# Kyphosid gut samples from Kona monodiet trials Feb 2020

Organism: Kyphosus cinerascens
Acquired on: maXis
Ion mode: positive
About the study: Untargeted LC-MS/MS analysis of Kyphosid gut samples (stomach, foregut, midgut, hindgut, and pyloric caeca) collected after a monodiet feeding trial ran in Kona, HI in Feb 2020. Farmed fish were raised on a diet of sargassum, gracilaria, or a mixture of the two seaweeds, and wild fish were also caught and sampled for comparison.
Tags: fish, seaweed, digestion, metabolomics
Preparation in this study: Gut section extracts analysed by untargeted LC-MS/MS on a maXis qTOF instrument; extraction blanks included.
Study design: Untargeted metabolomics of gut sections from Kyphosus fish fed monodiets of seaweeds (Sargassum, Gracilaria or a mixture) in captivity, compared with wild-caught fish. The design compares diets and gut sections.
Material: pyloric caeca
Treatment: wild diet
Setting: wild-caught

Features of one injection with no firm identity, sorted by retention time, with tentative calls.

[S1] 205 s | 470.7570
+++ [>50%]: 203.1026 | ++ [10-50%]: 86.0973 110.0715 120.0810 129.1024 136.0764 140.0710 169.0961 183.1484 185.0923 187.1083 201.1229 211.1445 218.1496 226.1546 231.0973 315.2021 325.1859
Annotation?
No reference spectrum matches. No confident formula. Low-mass fragments fit 140.0710 C7H10NO2+, 136.0764 C8H10NO+, 110.0715 C5H8N3+.

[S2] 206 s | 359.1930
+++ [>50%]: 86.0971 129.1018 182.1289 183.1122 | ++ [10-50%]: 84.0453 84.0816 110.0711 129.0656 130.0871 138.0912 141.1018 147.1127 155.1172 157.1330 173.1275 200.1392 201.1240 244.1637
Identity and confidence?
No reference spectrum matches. No confident formula. Low-mass fragments fit 147.1127 C6H15N2O2+, 138.0912 C8H12NO+, 130.0871 C6H12NO2+, 129.0656 C5H9N2O2+, 110.0711 C5H8N3+, 86.0971 C5H12N+.

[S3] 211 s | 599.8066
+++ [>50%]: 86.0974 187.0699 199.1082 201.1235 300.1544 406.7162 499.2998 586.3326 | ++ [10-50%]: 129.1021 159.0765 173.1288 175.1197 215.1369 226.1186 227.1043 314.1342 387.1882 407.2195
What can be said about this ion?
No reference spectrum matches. No confident formula. Low-mass fragments fit 173.1288 C8H17N2O2+, 159.0765 C6H11N2O3+.
